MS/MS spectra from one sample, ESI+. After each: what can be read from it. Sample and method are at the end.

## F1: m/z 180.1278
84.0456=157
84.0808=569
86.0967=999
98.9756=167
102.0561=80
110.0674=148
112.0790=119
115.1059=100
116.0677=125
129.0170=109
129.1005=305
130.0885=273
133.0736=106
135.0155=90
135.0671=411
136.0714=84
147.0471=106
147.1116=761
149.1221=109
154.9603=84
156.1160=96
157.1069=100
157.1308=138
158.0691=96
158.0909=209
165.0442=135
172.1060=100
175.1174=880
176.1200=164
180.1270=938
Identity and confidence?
Small ions: 86.0967 C5H12N+. Often a marker: 86.0967 (leucine or isoleucine immonium); isomers are possible. No formula scored well. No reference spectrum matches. RT 0.7 min.

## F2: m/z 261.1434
86.0970=565 C5H12N+
87.0525=18
87.1040=18
88.0433=24
102.0564=27
104.0562=19
109.0666=19
112.0510=19
112.0888=26
118.0868=44 C5H12NO2+
129.1044=31
130.0493=89 C5H8NO3+
130.0834=29
132.1013=21
143.1178=56 C7H15N2O+
145.0571=30
147.1107=57
148.0604=267 C5H10NO4+
165.0495=18
167.0820=27 C8H11N2O2+ (loss of C3H10O3)
171.1146=91
175.1108=29
177.0050=27
189.1216=39 C8H17N2O3+ (loss of C3H4O2)
190.0415=23
195.0178=52
195.1198=23
200.1207=29
203.1364=18
207.1099=21
228.1146=34
240.0961=23
243.1320=22
243.2125=21
246.1357=35
261.1424=999 C11H21N2O5+ precursor
Which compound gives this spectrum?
Tentatively Isoleucylglutamate, CCC(C)C(N)C(=O)NC(CCC(=O)O)C(=O)O or a related isomer (C11H20N2O5, [M+H]+). RT 0.8 min.

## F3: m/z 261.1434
84.0809=21
86.0970=598 C5H12N+
98.9754=15
102.0556=35 C4H8NO2+
113.0638=31
115.0507=14
118.0850=29 C5H12NO2+
126.0447=17
130.0871=14
143.1176=155 C7H15N2O+
145.0576=28
147.0764=62 C5H11N2O3+
147.1115=22
148.0595=287 C5H10NO4+
149.0678=23
155.0536=15
158.0120=17
159.0011=19
171.1131=246 C8H15N2O2+ (loss of C3H6O3)
177.0030=22
189.1221=29 C8H17N2O3+ (loss of C3H4O2)
195.0164=20
197.1227=32
200.1257=37
201.0710=21
215.1355=32
219.0217=19
228.1221=47
237.1265=31
240.1347=32
243.1709=14
244.1114=19
244.1330=30
246.1337=58
255.1094=14
261.1433=999 C11H21N2O5+ precursor
Which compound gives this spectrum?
Tentatively Isoleucylglutamate, CCC(C)C(N)C(=O)NC(CCC(=O)O)C(=O)O or a related isomer (C11H20N2O5, [M+H]+). Likely class: Carboxylic acids and derivatives. RT 0.8 min.

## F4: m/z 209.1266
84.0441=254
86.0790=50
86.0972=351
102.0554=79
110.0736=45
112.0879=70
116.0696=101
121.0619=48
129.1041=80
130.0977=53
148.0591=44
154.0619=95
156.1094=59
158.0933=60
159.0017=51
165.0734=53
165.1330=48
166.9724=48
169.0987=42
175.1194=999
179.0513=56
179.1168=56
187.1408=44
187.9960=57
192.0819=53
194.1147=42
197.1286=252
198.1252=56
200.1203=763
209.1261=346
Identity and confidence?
Small ions: 116.0696 C5H10NO2+, 102.0554 C4H8NO2+, 86.0972 C5H12N+, 84.0441 C4H6NO+. Often a marker: 86.0972 (leucine or isoleucine immonium), 84.0441 (glutamate or glutamine fragment); isomers are possible. No formula scored well. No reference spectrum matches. RT 0.8 min.

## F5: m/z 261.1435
84.0463=30
86.0968=954 C5H12N+
87.0546=21
87.1013=48
98.0232=25
129.1024=55 C6H13N2O+
130.0507=55 C5H8NO3+
130.0856=32
143.1139=128
145.0589=34
147.0764=38 C5H11N2O3+
147.1208=42
148.0587=229
171.1137=180
173.1292=35
175.1026=62
177.0059=50
183.0654=31
185.1281=34
195.0144=27
197.1335=37
200.1255=44
201.0712=19
214.0719=27
217.0339=19
228.1240=31
242.1408=33
243.1338=54 C11H19N2O4+ (loss of H2O)
246.0954=32
246.1364=113
261.1425=999 C11H21N2O5+ precursor
What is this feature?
Likely formula C11H20N2O5 ([M+H]+, ion C11H21N2O5+). Likely class: Carboxylic acids and derivatives. A better scan would help confirm this. RT 0.8 min.
Candidates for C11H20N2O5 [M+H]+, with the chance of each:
  Leu-Glu, CC(C)CC(N)C(=O)NC(CCC(=O)O)C(=O)O: 0.08
  Isoleucylglutamate, CCC(C)C(N)C(=O)NC(CCC(=O)O)C(=O)O: 0.05
  other: 0.87

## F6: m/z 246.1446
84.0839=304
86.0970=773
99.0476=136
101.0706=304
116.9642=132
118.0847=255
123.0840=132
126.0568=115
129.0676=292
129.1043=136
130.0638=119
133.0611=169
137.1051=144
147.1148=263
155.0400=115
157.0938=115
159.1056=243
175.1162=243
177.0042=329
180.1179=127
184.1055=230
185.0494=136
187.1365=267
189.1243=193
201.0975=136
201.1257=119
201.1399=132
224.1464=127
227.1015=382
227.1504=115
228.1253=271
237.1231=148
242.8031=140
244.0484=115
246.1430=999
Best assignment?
Tentative composition C10H20N3O4+. A better scan would help confirm this. Much of the strong signal is not assigned to this ion. RT 0.8 min.

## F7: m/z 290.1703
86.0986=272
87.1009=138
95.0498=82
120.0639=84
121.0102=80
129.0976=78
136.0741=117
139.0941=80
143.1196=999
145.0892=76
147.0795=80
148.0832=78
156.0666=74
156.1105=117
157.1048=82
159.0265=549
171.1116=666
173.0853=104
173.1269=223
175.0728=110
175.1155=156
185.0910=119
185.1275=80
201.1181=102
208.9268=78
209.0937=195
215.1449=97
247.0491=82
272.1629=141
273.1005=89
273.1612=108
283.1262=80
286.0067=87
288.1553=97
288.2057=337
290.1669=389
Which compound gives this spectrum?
Tentative composition C12H24N3O5+. A better scan would help confirm this. RT 0.8 min.

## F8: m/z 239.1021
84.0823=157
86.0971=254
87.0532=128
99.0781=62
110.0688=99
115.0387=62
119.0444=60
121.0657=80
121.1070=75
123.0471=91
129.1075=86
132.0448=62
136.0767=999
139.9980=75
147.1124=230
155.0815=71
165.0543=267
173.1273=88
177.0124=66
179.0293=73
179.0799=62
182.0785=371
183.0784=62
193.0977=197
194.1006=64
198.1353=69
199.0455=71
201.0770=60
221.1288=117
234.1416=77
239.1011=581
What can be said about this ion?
The ion is C11H15N2O4+. RT 0.8 min.

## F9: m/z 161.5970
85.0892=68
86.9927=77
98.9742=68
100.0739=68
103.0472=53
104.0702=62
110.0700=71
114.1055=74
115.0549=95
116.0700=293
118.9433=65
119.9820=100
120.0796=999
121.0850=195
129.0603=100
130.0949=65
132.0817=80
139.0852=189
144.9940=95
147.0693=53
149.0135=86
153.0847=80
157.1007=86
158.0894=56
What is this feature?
No formula scored well. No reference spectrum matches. RT 0.8 min.

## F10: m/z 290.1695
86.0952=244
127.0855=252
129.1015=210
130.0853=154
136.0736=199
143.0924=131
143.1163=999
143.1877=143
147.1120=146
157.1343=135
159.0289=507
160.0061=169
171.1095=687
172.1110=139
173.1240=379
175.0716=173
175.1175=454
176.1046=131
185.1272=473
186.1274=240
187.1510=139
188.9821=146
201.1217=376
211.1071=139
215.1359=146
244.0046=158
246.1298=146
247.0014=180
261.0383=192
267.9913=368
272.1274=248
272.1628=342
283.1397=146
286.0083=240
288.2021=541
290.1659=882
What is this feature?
Small ions: 147.1120 C6H15N2O2+, 86.0952 C5H12N+. Often a marker: 86.0952 (leucine or isoleucine immonium); isomers are possible. No formula scored well. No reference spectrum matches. RT 0.8 min.

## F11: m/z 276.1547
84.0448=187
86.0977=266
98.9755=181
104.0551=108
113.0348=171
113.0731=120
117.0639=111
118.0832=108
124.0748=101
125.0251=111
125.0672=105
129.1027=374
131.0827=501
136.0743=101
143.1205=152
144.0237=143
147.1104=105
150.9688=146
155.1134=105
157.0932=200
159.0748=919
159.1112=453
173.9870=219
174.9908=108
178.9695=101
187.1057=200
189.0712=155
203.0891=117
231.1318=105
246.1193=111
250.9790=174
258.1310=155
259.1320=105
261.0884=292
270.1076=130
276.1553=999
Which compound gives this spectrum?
Tentative composition C11H22N3O5+. RT 0.7 min.

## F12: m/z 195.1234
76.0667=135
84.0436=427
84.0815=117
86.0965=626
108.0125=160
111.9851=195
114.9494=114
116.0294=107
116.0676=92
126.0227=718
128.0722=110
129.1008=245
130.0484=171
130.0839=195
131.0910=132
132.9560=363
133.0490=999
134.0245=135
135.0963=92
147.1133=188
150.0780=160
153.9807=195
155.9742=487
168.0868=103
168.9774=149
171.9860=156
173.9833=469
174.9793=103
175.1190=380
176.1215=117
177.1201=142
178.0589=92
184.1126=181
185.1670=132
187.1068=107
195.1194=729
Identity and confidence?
Small ions: 86.0965 C5H12N+, 84.0815 C5H10N+. Often a marker: 86.0965 (leucine or isoleucine immonium); isomers are possible. No formula scored well. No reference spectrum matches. RT 0.7 min.

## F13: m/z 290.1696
86.0954=100 C5H12N+
118.0844=128
120.0629=153
128.1118=81
130.1015=71
136.0796=77
143.1171=454 C7H15N2O+
144.1205=96
150.9949=63
156.1155=67
159.0281=203 C6H7O5+
171.1120=712 C8H15N2O2+
172.0737=102
173.1272=216 C8H17N2O2+
174.0240=75
175.0649=165
175.1199=614
185.1303=85
188.1183=83 C11H14N3+
193.0538=65
196.9703=81
197.0688=83
201.1189=94
201.1430=90
204.0337=69
217.1922=69
219.1179=71
228.0989=63
230.1031=69 C10H16NO5+ (loss of C2H8N2)
257.0958=63
261.0464=92
271.1725=187
273.1769=63
280.0683=102
288.2029=999
290.1657=358
Which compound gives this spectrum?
Likely formula C12H23N3O5 ([M+H]+, ion C12H24N3O5+). A better scan would help confirm this. RT 0.7 min.

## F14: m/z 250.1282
81.0340=76 C5H5O+
84.0476=281
84.0808=118 C5H10N+
86.0972=135 C5H12N+
97.0272=130 C5H5O2+
102.0539=125 C4H8NO2+
109.0260=85
126.0556=508 C6H8NO2+
130.0464=123
131.1179=118
133.0686=78
136.0762=243 C8H10NO+
138.0547=999 C7H8NO2+
144.0639=515
145.0693=130
150.0584=198
157.0825=80
165.0682=83
168.0660=439 C8H10NO3+ (loss of C2H10O3)
168.9351=80
178.9631=76
185.0279=80
186.0236=73
186.0485=78
186.0795=458
187.0790=281
190.0515=184
192.1087=73
204.0863=881 C8H14NO5+ (loss of C2H6O)
205.0831=139
208.1451=94
210.9372=106
214.1503=73
223.0902=80
225.0292=80
235.1237=78
Best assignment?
Likely formula C10H19NO6 ([M+H]+, ion C10H20NO6+). RT 0.7 min.
Candidates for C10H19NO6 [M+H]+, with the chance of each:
  CCOC1OC(CO)C(O)C(O)C1NC(C)=O: 0.21
  COC1OC(CO)C(O)C(OC)C1NC(C)=O: 0.11
  CCOC1C(O)C(CO)OC(O)C1NC(C)=O (in silico): 0.04
  other: 0.64

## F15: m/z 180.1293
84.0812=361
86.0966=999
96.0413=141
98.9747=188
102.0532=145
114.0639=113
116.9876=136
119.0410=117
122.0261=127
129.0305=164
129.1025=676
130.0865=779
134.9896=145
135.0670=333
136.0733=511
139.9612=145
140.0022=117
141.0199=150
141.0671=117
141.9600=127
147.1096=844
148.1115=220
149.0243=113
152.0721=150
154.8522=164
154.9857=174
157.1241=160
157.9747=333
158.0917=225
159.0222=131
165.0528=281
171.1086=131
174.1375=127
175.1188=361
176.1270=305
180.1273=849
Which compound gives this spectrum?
No formula scored well. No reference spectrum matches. RT 0.7 min.

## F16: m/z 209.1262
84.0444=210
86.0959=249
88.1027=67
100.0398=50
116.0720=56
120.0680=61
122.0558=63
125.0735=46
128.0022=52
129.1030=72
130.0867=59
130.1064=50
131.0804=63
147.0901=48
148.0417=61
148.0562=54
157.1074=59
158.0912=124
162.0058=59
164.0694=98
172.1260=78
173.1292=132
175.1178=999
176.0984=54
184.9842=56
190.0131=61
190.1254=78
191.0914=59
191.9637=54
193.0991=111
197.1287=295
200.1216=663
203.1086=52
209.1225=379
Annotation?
Small ions: 131.0804 C5H11N2O2+, 130.0867 C6H12NO2+, 129.1030 C6H13N2O+, 100.0398 C4H6NO2+, 86.0959 C5H12N+, 84.0444 C4H6NO+. Often a marker: 86.0959 (leucine or isoleucine immonium), 84.0444 (glutamate or glutamine fragment); isomers are possible. No formula scored well. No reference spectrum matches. RT 0.8 min.

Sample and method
Organism: Mus musculus
MS platform: maXis
Preparation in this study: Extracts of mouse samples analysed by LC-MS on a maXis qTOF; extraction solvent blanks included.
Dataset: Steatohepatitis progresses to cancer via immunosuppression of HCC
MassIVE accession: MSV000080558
